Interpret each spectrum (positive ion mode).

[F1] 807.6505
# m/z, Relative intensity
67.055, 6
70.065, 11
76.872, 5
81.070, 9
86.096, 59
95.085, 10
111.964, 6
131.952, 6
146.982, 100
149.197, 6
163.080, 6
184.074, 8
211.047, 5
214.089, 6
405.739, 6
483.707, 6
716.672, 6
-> Fragments with one fitting formula: 95.085 C7H11+, 86.096 C5H12N+, 81.070 C6H9+, 70.065 C4H8N+, 67.055 C5H7+. Retention 8.4 min.

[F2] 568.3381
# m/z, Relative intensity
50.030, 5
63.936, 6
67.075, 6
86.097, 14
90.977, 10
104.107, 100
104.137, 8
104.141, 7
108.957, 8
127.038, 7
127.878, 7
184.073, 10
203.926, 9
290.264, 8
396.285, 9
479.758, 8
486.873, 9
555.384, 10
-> A weak lead: LPC 20:3, C28H52NO7P, [M+Na]+. This ion alone may not settle the call. Confidence 0.68. Retention 5.3 min.
Fragment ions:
- 86.097 C5H12N+
- 104.107 C5H14NO+

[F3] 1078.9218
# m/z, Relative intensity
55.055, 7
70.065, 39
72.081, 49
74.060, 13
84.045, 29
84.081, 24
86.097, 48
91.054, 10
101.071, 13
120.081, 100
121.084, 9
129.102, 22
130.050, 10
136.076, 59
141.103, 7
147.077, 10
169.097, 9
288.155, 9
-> Fragments with one fitting formula: 169.097 C8H13N2O2+, 147.077 C5H11N2O3+, 141.103 C7H13N2O+, 136.076 C8H10NO+, 130.050 C5H8NO3+, 129.102 C6H13N2O+, 120.081 C8H10N+, 101.071 C4H9N2O+, 91.054 C7H7+, 86.097 C5H12N+, 84.081 C5H10N+, 84.045 C4H6NO+, 74.060 C3H8NO+, 72.081 C4H10N+, 70.065 C4H8N+, 55.055 C4H7+. Retention 4.6 min.

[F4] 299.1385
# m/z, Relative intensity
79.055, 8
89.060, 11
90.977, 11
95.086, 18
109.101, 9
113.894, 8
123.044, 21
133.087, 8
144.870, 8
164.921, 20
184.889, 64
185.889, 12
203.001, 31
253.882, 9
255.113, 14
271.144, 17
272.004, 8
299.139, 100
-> Losses from the precursor: CO to 271.144. Fragments with one fitting formula: 123.044 C7H7O2+, 109.101 C8H13+, 95.086 C7H11+, 89.060 C4H9O2+, 79.055 C6H7+. Retention 4.9 min.

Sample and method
Organism or sample type: Homo sapiens
Instrument: Q Exactive
Study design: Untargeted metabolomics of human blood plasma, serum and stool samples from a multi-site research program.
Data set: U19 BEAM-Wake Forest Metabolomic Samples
